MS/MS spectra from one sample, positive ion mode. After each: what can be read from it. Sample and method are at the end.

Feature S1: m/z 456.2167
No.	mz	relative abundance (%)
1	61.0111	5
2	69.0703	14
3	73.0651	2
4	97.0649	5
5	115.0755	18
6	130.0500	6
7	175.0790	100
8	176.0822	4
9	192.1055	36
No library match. Ranked ion formulas (unconfirmed): C21H34N3O6S+ (97% of fragment height). By mass alone: 130.0500 C5H8NO3+, 115.0755 C6H11O2+, 97.0649 C6H9O+, 69.0703 C5H9+. Retention time: 1.8 min.

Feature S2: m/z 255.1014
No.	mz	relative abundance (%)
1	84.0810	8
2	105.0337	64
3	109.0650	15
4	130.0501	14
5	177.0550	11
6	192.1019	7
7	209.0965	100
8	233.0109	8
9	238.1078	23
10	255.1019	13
Tentatively Ketoprofen, CC(C(=O)O)c1cccc(C(=O)c2ccccc2)c1 (C16H14O3, [M+H]+). Likely class: Benzene and substituted derivatives. Retention time: 1.8 min.
Possible structures for C16H14O3 [M+H]+ (probability): Ketoprofen, CC(C(=O)O)c1cccc(C(=O)c2ccccc2)c1, p=0.54; 1-(4-benzoylphenyl)-2-hydroxypropan-1-one, CC(O)C(=O)c1ccc(C(=O)c2ccccc2)cc1, p=0.11; 2-(4-methylphenyl)-3-oxo-3-phenylpropanoic acid, Cc1ccc(C(C(=O)O)C(=O)c2ccccc2)cc1, p=0.05; other, p=0.30
Peak formulas, by exact mass: 105.0337 C7H5O+; 109.0650 C7H9O+; 177.0550 C10H9O3+; 209.0965 C15H13O+; 255.1019 C16H15O3+ (precursor)

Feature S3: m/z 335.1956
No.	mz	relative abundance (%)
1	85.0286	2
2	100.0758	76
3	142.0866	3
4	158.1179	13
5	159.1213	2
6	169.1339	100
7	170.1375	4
C18H27N2O4+; most likely C18H26N2O4 as [M+H]+. No structure assigned. Retention time: 1.8 min.
Peak formulas, by exact mass: 100.0758 C5H10NO+; 158.1179 C8H16NO2+; 169.1339 C9H17N2O+

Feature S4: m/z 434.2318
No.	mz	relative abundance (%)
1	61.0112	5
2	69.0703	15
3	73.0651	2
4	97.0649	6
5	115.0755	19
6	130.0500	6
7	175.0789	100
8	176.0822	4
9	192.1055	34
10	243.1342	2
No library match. Ranked ion formulas (unconfirmed): C19H36N3O6S+ (97% of fragment height). By mass alone: 130.0500 C5H8NO3+, 115.0755 C6H11O2+, 97.0649 C6H9O+, 69.0703 C5H9+. Retention time: 1.8 min.

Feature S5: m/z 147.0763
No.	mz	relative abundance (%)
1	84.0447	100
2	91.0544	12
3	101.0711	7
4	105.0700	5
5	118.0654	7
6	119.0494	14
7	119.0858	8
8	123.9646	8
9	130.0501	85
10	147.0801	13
Likely Glutamine, NC(=O)CCC(N)C(=O)O (C5H10N2O3, [M+H]+). A better scan would help confirm this. Retention time: 1.8 min.
Possible structures for C5H10N2O3 [M+H]+ (probability): Glutamine, NC(=O)CCC(N)C(=O)O, p=0.88; other, p=0.12
Peak formulas, by exact mass: 84.0447 C4H6NO+; 101.0711 C4H9N2O+; 130.0501 C5H8NO3+

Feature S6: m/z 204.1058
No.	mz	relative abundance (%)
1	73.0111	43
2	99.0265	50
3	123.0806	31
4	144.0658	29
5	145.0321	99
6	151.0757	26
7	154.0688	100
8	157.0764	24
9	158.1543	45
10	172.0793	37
Best ion formula, uncertain: C9H18NO2S+. Retention time: 1.8 min.
Peak formulas, by exact mass: 73.0111 C3H5S+; 99.0265 C5H7S+; 123.0806 C8H11O+; 145.0321 C6H9O2S+; 154.0688 C8H12NS+; 172.0793 C8H14NOS+

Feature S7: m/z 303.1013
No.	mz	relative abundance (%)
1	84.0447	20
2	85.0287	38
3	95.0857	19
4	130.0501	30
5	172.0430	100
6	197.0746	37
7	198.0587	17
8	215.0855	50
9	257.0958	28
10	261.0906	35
C12H19N2O5S+; most likely C12H18N2O5S as [M+H]+. No structure assigned. Likely class: Carboxylic acids and derivatives. Retention time: 1.9 min.
Peak formulas, by exact mass: 84.0447 C4H6NO+; 85.0287 C4H5O2+; 95.0857 C7H11+; 130.0501 C5H8NO3+; 172.0430 C7H10NO2S+; 197.0746 C9H13N2OS+; 198.0587 C9H12NO2S+; 215.0855 C9H15N2O2S+; 257.0958 C11H17N2O3S+; 261.0906 C10H17N2O4S+

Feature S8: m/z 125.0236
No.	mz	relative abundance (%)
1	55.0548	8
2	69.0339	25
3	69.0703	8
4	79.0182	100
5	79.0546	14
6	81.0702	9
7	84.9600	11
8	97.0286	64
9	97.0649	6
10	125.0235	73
C6H5O3+; most likely C6H4O3 as [M+H]+. No structure assigned. Retention time: 1.9 min.
Possible structures for C6H4O3 [M+H]+ (probability): 2,5-Furandicarboxaldehyde, O=Cc1ccc(C=O)o1, p=0.06; 6-oxopyran-3-carbaldehyde, O=Cc1ccc(=O)oc1, p=0.04; 2-(5-oxofuran-2-ylidene)acetaldehyde, O=CC=C1C=CC(=O)O1, p=0.04; 7,8-dioxabicyclo[4.2.0]octa-1,3,5-trien-2-ol, Oc1cccc2ooc12, p=0.03; other, p=0.83
Peak formulas, by exact mass: 69.0339 C4H5O+; 79.0182 C5H3O+; 97.0286 C5H5O2+; 125.0235 C6H5O3+ (precursor)

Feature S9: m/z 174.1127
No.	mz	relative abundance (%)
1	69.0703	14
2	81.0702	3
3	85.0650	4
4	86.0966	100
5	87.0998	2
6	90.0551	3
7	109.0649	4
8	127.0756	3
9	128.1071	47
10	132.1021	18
Tentatively N-acetyl-l-leucine, CC(=O)NC(CC(C)C)C(=O)O or a related isomer (C8H15NO3, [M+H]+). Likely class: Carboxylic acids and derivatives. Retention time: 1.9 min.
Possible structures for C8H15NO3 [M+H]+ (probability): N-acetyl-l-leucine, CC(=O)NC(CC(C)C)C(=O)O, p=0.62; N-Acetyl-allo-isoleucine, CCC(C)C(NC(C)=O)C(=O)O, p=0.06; N-acetyl-d-norleucine, CCCCC(NC(C)=O)C(=O)O, p=0.06; other, p=0.26
Peak formulas, by exact mass: 69.0703 C5H9+; 85.0650 C5H9O+; 86.0966 C5H12N+; 109.0649 C7H9O+; 128.1071 C7H14NO+; 132.1021 C6H14NO2+

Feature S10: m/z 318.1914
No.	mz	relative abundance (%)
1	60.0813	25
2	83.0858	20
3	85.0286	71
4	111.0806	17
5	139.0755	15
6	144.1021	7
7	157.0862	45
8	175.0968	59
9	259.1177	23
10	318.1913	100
A weak lead: CAR 8:1;O2, C15H27NO6, [M+H]+. Retention time: 1.9 min.
Peak formulas, by exact mass: 60.0813 C3H10N+; 83.0858 C6H11+; 85.0286 C4H5O2+; 111.0806 C7H11O+; 139.0755 C8H11O2+; 144.1021 C7H14NO2+; 157.0862 C8H13O3+; 175.0968 C8H15O4+; 259.1177 C12H19O6+; 318.1913 C15H28NO6+ (precursor)

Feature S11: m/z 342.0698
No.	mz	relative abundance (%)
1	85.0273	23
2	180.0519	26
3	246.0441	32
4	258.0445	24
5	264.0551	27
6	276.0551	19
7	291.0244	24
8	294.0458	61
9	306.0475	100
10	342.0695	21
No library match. No formula scored well. Retention time: 1.9 min.

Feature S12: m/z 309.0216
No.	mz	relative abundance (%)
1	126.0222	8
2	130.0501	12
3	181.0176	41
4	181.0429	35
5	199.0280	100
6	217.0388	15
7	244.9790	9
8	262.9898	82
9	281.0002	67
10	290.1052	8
Likely calcium adduct ion: CaC11H13N2O4S+. Retention time: 1.9 min.

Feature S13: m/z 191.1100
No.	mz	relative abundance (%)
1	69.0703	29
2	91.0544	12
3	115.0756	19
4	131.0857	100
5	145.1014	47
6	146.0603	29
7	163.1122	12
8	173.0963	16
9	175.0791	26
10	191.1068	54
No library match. No formula scored well. By mass alone: 115.0756 C6H11O2+, 69.0703 C5H9+. Retention time: 1.9 min.

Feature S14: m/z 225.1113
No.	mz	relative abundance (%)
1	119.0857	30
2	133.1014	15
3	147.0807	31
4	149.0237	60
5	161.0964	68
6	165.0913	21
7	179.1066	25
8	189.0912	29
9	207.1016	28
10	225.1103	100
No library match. Ranked ion formulas (unconfirmed): C12H17O4+ (87% of fragment height). Top candidate: [M+H]+ of C12H16O4. Under C12H17O4+: assigned ions: 207.1016 C12H15O3+, 189.0912 C12H13O2+, 179.1066 C11H15O2+, 165.0913 C10H13O2+, 161.0964 C11H13O+, 147.0807 C10H11O+, 133.1014 C10H13+, 119.0857 C9H11+. Neutral losses: H2O to 207.1016, 2 H2O to 189.0912, CH2O2 to 179.1066, CH2O2 + H2O to 161.0964. Retention time: 1.9 min.

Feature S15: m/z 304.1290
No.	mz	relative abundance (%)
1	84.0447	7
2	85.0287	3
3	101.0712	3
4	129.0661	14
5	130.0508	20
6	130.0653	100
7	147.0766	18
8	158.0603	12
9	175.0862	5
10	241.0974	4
Likely indol-3-ylacetylglutamine, NC(=O)CCC(NC(=O)Cc1c[nH]c2ccccc12)C(=O)O (C15H17N3O4, [M+H]+). Likely class: Carboxylic acids and derivatives. Retention time: 1.9 min.
Possible structures for C15H17N3O4 [M+H]+ (probability): indol-3-ylacetylglutamine, NC(=O)CCC(NC(=O)Cc1c[nH]c2ccccc12)C(=O)O, p=0.72; other, p=0.28
Peak formulas, by exact mass: 84.0447 C4H6NO+; 129.0661 C5H9N2O2+; 130.0508 C5H8NO3+; 130.0653 C9H8N+ indolylmethyl (quinolinium); 147.0766 C5H11N2O3+; 158.0603 C10H8NO+; 175.0862 C10H11N2O+; 241.0974 C14H13N2O2+

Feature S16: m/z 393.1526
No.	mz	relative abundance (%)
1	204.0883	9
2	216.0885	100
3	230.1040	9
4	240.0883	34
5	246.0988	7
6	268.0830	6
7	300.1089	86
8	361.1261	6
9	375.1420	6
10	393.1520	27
Tentatively COC(=O)NC(C(=O)OC)C(O)Cc1c(C)nc2n(C)c3nc[nH]c3c(=O)n12 (C16H20N6O6, [M+H]+). Likely class: Carboxylic acids and derivatives. Retention time: 2.0 min.
Possible structures for C16H20N6O6 [M+H]+ (probability): COC(=O)NC(C(=O)OC)C(O)Cc1c(C)nc2n(C)c3nc[nH]c3c(=O)n12, p=0.67; COC(=O)NC(CC(O)c1c(C)nc2n(C)c3nc[nH]c3c(=O)n12)C(=O)OC (in silico), p=0.03; other, p=0.30
Peak formulas, by exact mass: 204.0883 C9H10N5O+; 216.0885 C10H10N5O+; 230.1040 C11H12N5O+; 240.0883 C12H10N5O+; 300.1089 C14H14N5O3+; 361.1261 C15H17N6O5+; 375.1420 C16H19N6O5+; 393.1520 C16H21N6O6+ (precursor)

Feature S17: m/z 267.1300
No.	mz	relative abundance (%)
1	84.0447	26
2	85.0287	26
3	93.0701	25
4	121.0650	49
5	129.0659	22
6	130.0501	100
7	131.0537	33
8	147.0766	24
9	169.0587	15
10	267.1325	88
C11H20N2NaO4+; most likely C11H20N2O4 as [M+Na]+. No structure assigned. Likely class: Carboxylic acids and derivatives. A better scan would help confirm this. Retention time: 2.0 min.
Possible structures for C11H20N2O4 [M+Na]+ (probability): hexanoylglutamine, CCCCCC(=O)NC(CCC(N)=O)C(=O)O, p=0.09; isocaproylglutamine, CC(C)CCC(=O)NC(CCC(N)=O)C(=O)O, p=0.04; other, p=0.87
Peak formulas, by exact mass: 84.0447 C4H6NO+; 85.0287 C4H5O2+; 93.0701 C7H9+; 121.0650 C8H9O+; 129.0659 C5H9N2O2+; 130.0501 C5H8NO3+; 147.0766 C5H11N2O3+; 169.0587 C5H10N2NaO3+; 267.1325 C11H20N2NaO4+ (precursor)

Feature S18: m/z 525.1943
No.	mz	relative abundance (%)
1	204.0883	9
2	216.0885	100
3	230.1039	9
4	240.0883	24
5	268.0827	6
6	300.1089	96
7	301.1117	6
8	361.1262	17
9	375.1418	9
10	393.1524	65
Tentatively COC(=O)NC(C(=O)OC)C(O)Cc1c(C)nc2n(C)c3c(ncn3C3OC(CO)C(O)C3O)c(=O)n12 (C21H28N6O10, [M+H]+). Likely class: Purine nucleosides. Retention time: 2.0 min.
Possible structures for C21H28N6O10 [M+H]+ (probability): COC(=O)NC(C(=O)OC)C(O)Cc1c(C)nc2n(C)c3c(ncn3C3OC(CO)C(O)C3O)c(=O)n12, p=0.59; other, p=0.41
Peak formulas, by exact mass: 204.0883 C9H10N5O+; 216.0885 C10H10N5O+; 230.1039 C11H12N5O+; 240.0883 C12H10N5O+; 393.1524 C16H21N6O6+

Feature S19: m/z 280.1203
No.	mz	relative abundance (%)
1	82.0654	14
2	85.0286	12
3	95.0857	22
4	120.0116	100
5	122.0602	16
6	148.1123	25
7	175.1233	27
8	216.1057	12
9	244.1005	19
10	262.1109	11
C11H22NO5S+; most likely C11H21NO5S as [M+H]+. No structure assigned. Retention time: 2.0 min.
Possible structures for C11H21NO5S [M+H]+ (probability): CCCCCC(O)C(SCC(N)C(=O)O)C(=O)O (in silico), p=0.15; other, p=0.85
Peak formulas, by exact mass: 82.0654 C5H8N+; 85.0286 C4H5O2+; 95.0857 C7H11+; 120.0116 C3H6NO2S+; 122.0602 C7H8NO+; 148.1123 C10H14N+; 216.1057 C10H18NO2S+; 244.1005 C11H18NO3S+; 262.1109 C11H20NO4S+

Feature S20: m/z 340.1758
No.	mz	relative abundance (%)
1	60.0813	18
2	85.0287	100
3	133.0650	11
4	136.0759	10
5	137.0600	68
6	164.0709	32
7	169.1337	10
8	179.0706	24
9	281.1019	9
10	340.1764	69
C17H26NO6+; most likely C17H25NO6 as [M+H]+. No structure assigned. Likely class: Fatty Acyls. Retention time: 2.0 min.
Possible structures for C17H25NO6 [M+H]+ (probability): COc1cc(CCC(=O)OC(CC(=O)[O-])C[N+](C)(C)C)ccc1O (in silico), p=0.16; other, p=0.84
Peak formulas, by exact mass: 60.0813 C3H10N+; 85.0287 C4H5O2+; 133.0650 C9H9O+; 136.0759 C8H10NO+; 137.0600 C8H9O2+; 164.0709 C9H10NO2+; 179.0706 C10H11O3+; 281.1019 C14H17O6+; 340.1764 C17H26NO6+ (precursor)

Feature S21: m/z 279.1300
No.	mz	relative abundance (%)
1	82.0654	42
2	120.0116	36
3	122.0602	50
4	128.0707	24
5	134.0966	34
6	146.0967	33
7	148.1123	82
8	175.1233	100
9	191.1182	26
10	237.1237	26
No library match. No formula scored well. By mass alone: 148.1123 C10H14N+, 134.0966 C9H12N+, 128.0707 C6H10NO2+, 122.0602 C7H8NO+, 82.0654 C5H8N+. Retention time: 2.0 min.

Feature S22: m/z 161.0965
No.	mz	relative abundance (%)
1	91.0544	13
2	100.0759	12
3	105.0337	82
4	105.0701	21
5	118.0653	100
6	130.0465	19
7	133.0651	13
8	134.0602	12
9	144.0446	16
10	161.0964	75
Ion formula C11H13O+; adduct and structure open. Retention time: 2.0 min.

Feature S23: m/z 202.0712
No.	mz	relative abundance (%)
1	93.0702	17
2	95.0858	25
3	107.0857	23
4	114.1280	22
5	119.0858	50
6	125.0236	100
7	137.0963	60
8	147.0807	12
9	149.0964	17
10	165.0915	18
C8H12NO5+; most likely C8H8O5 as [M+NH4]+. No structure assigned. Much of the strong signal is not assigned to this ion. Retention time: 2.0 min.

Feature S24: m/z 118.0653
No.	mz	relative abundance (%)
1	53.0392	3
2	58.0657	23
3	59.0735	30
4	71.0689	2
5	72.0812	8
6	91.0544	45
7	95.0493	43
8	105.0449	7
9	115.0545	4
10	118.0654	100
Ion formula C8H8N+; adduct and structure open. Retention time: 2.0 min.

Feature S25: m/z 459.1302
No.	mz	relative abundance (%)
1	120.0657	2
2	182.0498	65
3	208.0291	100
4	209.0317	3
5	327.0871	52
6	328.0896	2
Likely CSc1nc(NC(=O)NC(C(=O)O)C(C)O)c2ncn(C3OC(CO)C(O)C3O)c2n1 (C16H22N6O8S, [M+H]+). Likely class: Purine nucleosides. Retention time: 2.0 min.
Possible structures for C16H22N6O8S [M+H]+ (probability): CSc1nc(NC(=O)NC(C(=O)O)C(C)O)c2ncn(C3OC(CO)C(O)C3O)c2n1, p=0.74; other, p=0.26
Peak formulas, by exact mass: 182.0498 C6H8N5S+; 208.0291 C7H6N5OS+; 327.0871 C11H15N6O4S+

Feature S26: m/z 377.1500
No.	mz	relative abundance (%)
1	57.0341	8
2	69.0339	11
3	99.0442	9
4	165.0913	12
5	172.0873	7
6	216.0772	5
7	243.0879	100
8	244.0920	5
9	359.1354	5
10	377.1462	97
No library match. Ranked ion formulas (unconfirmed): C14H25N4O6S+ (96% of fragment height). By mass alone: 99.0442 C5H7O2+, 69.0339 C4H5O+, 57.0341 C3H5O+. Retention time: 2.0 min.

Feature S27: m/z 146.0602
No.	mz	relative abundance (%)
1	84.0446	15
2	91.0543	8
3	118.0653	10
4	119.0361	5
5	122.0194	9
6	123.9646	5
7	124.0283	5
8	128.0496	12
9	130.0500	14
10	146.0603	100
Ion formula C9H8NO+; adduct and structure open. Retention time: 2.0 min.

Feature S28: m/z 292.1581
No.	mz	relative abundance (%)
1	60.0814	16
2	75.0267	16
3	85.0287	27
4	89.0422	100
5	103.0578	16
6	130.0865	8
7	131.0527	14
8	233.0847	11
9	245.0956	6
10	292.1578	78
Best ion formula, uncertain: C13H26NO4S+. A better scan would help confirm this. Retention time: 2.0 min.
Peak formulas, by exact mass: 60.0814 C3H10N+; 75.0267 C3H7S+; 85.0287 C4H5O2+; 89.0422 C4H9S+; 103.0578 C5H11S+; 130.0865 C6H12NO2+; 131.0527 C6H11OS+; 233.0847 C10H17O4S+; 292.1578 C13H26NO4S+ (precursor)

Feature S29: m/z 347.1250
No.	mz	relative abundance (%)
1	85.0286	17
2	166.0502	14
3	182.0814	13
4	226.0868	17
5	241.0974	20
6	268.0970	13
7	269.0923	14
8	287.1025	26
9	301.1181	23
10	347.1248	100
Best ion formula, uncertain: C17H19N2O6+. A better scan would help confirm this. Retention time: 2.1 min.
Peak formulas, by exact mass: 85.0286 C4H5O2+; 166.0502 C8H8NO3+; 182.0814 C9H12NO3+; 226.0868 C14H12NO2+; 241.0974 C14H13N2O2+; 268.0970 C16H14NO3+; 269.0923 C15H13N2O3+; 287.1025 C15H15N2O4+; 301.1181 C16H17N2O4+; 347.1248 C17H19N2O6+ (precursor)

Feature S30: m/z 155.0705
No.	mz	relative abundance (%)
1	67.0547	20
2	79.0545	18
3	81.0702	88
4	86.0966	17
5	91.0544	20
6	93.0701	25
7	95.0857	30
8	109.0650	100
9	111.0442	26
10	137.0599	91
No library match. No formula scored well. Neutral losses: H2O to 137.0599, CH2O2 to 109.0650, CH2O2 + H2O to 91.0544, C2H2O3 to 81.0702. By mass alone: 111.0442 C6H7O2+, 109.0650 C7H9O+, 95.0857 C7H11+, 93.0701 C7H9+, 91.0544 C7H7+, 81.0702 C6H9+, 79.0545 C6H7+, 67.0547 C5H7+. Possible markers: 91.0544 (benzyl or tropylium). Retention time: 2.1 min.

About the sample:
Organism or sample type: Homo sapiens
Instrument: Q Exactive
Material: urine
Clinical group: healthy
Method: C18 positive ESI, Q Exactive
Extract: methanol
Title: Amerindians UrbanizationGradient
